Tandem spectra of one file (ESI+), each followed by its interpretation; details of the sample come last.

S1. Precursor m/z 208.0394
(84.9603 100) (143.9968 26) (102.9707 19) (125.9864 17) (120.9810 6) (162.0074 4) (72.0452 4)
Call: Probably not a sample metabolite as such: calcium adduct ion, CaC7H10N3O2+. Confidence 0.80. Eluted at 483 s.

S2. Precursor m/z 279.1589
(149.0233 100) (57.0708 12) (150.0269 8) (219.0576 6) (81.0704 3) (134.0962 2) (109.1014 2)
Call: C16H23O4+; most likely C16H22O4 as [M+H]+. No structure assigned. Confidence 0.98. Eluted at 483 s.
Ranked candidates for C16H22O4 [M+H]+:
0.30 Dibutyl phthalate, CCCCOC(=O)c1ccccc1C(=O)OCCCC
0.08 Diisobutyl phthalate, CC(C)COC(=O)c1ccccc1C(=O)OCC(C)C
0.62 something else
Peak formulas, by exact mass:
149.0233 C8H5O3+
57.0708 C4H9+

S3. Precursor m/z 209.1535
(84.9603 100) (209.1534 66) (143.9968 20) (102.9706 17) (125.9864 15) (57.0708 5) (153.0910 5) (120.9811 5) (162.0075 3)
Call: The ion is C13H21O2+. This ion alone may not settle the call. Some main peaks are unassigned, so the spectrum may be mixed. Eluted at 486 s.

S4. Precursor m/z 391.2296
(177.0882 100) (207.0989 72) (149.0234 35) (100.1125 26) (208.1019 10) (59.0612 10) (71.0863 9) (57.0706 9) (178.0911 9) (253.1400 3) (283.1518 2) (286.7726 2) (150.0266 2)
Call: [M+H]+ of C15H30N6O6; best candidate, uncertain: Hexa(methoxymethyl)melamine, COCN(COC)c1nc(N(COC)COC)nc(N(COC)COC)n1. Confidence 0.62. Eluted at 487 s.
Ranked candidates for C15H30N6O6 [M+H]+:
0.62 Hexa(methoxymethyl)melamine, COCN(COC)c1nc(N(COC)COC)nc(N(COC)COC)n1
0.38 something else
Peak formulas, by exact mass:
207.0989 C8H11N6O+
177.0882 C7H9N6+
149.0234 C8H5O3+
100.1125 C6H14N+
71.0863 C5H11+
59.0612 C2H7N2+
57.0706 C4H9+

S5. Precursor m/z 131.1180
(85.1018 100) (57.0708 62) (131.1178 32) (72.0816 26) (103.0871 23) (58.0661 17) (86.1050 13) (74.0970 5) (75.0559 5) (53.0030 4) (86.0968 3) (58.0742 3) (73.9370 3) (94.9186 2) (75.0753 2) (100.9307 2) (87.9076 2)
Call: C6H15N2O+; most likely C6H14N2O as [M+H]+. No structure assigned. Confidence 0.93. Eluted at 490 s.
Ranked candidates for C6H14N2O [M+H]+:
0.31 N-butyl-N-ethylnitrous amide, CCCCN(CC)N=O
0.69 something else
Peak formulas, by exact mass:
131.1178 C6H15N2O+ precursor
103.0871 C4H11N2O+ loss of C2H4
75.0559 C2H7N2O+ loss of C4H8
74.0970 C4H12N+ loss of C2H3NO
72.0816 C4H10N+ loss of C2H5NO
58.0661 C3H8N+ loss of C3H7NO
57.0708 C4H9+ loss of C2H6N2O

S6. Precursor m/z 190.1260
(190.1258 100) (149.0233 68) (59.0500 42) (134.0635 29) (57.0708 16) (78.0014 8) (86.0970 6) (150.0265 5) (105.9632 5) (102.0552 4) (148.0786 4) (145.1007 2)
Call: Best ion formula, uncertain: C9H20NOS+. The call may need more than this one scan. Confidence 0.84. Eluted at 491 s.
Peak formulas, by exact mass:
190.1258 C9H20NOS+ precursor
148.0786 C6H14NOS+ loss of C3H6
134.0635 C5H12NOS+ loss of C4H8
86.0970 C5H12N+
78.0014 CH4NOS+
59.0500 C3H7O+
57.0708 C4H9+

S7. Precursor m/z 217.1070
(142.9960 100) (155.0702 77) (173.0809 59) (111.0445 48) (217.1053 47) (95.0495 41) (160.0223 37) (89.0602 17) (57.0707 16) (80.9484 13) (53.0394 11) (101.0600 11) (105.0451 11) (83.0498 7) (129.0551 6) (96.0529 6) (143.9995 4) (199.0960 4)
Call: Best ion formula, uncertain: C10H17O5+. Confidence 0.52. Eluted at 494 s.
Peak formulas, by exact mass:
217.1053 C10H17O5+ precursor
173.0809 C8H13O4+ loss of C2H4O
155.0702 C8H11O3+ loss of C2H6O2
129.0551 C6H9O3+ loss of C4H8O2
111.0445 C6H7O2+
101.0600 C5H9O2+
95.0495 C6H7O+
89.0602 C4H9O2+
83.0498 C5H7O+
57.0707 C4H9+
53.0394 C4H5+

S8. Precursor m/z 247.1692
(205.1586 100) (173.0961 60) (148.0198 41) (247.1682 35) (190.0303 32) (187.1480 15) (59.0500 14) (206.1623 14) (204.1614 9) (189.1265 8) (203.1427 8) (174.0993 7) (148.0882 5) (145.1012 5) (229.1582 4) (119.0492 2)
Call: C16H23O2+; most likely C16H22O2 as [M+H]+. No structure assigned. Confidence 0.86. Eluted at 496 s.
Peak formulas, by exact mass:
247.1682 C16H23O2+ precursor
205.1586 C14H21O+ loss of C2H2O
203.1427 C14H19O+ loss of C2H4O
189.1265 C13H17O+ loss of C3H6O
187.1480 C14H19+ loss of C2H4O2
173.0961 C12H13O+ loss of C4H10O
145.1012 C11H13+
59.0500 C3H7O+

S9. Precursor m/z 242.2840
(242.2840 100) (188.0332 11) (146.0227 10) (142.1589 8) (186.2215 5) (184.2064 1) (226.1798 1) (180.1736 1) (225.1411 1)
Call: The ion is C16H36N+. Eluted at 496 s.

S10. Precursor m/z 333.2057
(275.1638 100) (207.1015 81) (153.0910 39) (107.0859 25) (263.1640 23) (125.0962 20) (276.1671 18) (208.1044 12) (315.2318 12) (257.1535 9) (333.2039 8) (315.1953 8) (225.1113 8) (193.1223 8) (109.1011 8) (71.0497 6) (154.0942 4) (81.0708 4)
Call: [M+H]+ of C20H28O4; a weak lead is Cannabichromanon, CCCCCc1cc(O)c2c(c1)OC(C)(C)C(CCC(C)=O)C2=O or something close to it. Confidence 0.52. Eluted at 497 s.
Ranked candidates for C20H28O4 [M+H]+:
0.47 Cannabichromanon, CCCCCc1cc(O)c2c(c1)OC(C)(C)C(CCC(C)=O)C2=O
0.53 something else
Peak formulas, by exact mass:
333.2039 C20H29O4+ precursor
315.1953 C20H27O3+ loss of H2O
275.1638 C17H23O3+ loss of C3H6O
263.1640 C16H23O3+ loss of C4H6O
257.1535 C17H21O2+ loss of C3H8O2
225.1113 C12H17O4+
207.1015 C12H15O3+
193.1223 C12H17O2+
153.0910 C9H13O2+
125.0962 C8H13O+
109.1011 C8H13+
107.0859 C8H11+
81.0708 C6H9+
71.0497 C4H7O+

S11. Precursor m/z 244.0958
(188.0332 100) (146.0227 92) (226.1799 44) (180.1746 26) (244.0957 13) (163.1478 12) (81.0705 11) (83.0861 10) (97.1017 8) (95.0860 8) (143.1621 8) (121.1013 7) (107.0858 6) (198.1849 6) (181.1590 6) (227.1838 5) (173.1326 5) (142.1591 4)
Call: Best ion formula, uncertain: C9H15ClN5O+. Confidence 0.58. Eluted at 498 s.
Ranked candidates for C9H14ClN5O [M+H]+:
0.29 CC(=O)Nc1nc(Cl)nc(NC(C)(C)C)n1
0.71 something else
Peak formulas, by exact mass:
244.0957 C9H15ClN5O+ precursor
188.0332 C5H7ClN5O+ loss of C4H8
83.0861 C6H11+
81.0705 C6H9+

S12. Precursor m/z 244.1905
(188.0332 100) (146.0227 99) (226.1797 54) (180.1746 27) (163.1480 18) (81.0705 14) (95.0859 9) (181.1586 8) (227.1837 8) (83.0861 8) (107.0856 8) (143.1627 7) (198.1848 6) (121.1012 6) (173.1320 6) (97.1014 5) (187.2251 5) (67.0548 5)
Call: C13H26NO3+; most likely C13H25NO3 as [M+H]+. No structure assigned. Eluted at 498 s.

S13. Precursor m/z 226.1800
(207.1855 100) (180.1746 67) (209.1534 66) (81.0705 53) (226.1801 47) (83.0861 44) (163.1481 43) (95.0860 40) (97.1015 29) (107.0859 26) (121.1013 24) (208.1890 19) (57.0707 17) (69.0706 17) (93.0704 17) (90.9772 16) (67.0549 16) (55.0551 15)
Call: The ion is C13H24NO2+. Confidence 1.00. Eluted at 498 s.
Peak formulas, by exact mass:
226.1801 C13H24NO2+ precursor
209.1534 C13H21O2+ loss of NH3
180.1746 C12H22N+ loss of CH2O2
163.1481 C12H19+ loss of CH5NO2
121.1013 C9H13+
107.0859 C8H11+
97.1015 C7H13+
95.0860 C7H11+
93.0704 C7H9+
83.0861 C6H11+
81.0705 C6H9+
69.0706 C5H9+
67.0549 C5H7+
57.0707 C4H9+
55.0551 C4H7+

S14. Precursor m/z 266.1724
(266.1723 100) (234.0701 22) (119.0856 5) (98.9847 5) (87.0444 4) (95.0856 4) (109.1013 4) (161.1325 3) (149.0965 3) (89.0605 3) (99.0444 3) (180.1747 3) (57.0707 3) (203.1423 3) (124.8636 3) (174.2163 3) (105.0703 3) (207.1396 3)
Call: C13H25NNaO3+; most likely C13H25NO3 as [M+Na]+. No structure assigned. This ion alone may not settle the call. Confidence 0.91. Eluted at 499 s.
Peak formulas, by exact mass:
266.1723 C13H25NNaO3+ precursor
180.1747 C12H22N+ loss of CH3NaO3
161.1325 C12H17+
149.0965 C10H13O+
119.0856 C9H11+
109.1013 C8H13+
105.0703 C8H9+
99.0444 C5H7O2+
95.0856 C7H11+
87.0444 C4H7O2+
57.0707 C4H9+

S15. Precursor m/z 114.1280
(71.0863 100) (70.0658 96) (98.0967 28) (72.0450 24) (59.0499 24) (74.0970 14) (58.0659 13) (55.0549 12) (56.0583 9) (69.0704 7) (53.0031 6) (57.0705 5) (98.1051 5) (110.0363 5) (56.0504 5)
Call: Best ion formula, uncertain: C7H16N+. Confidence 0.67. Eluted at 501 s.
Peak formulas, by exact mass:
98.0967 C6H12N+ loss of CH4
74.0970 C4H12N+ loss of C3H4
71.0863 C5H11+ loss of C2H5N
70.0658 C4H8N+ loss of C3H8
69.0704 C5H9+ loss of C2H7N
58.0659 C3H8N+ loss of C4H8
57.0705 C4H9+ loss of C3H7N
56.0504 C3H6N+ loss of C4H10
55.0549 C4H7+ loss of C3H9N

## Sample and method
Study organism: Water
This injection: material: drinking water passive sampler extract; method: in-house method, reversed-phase LC-HRMS
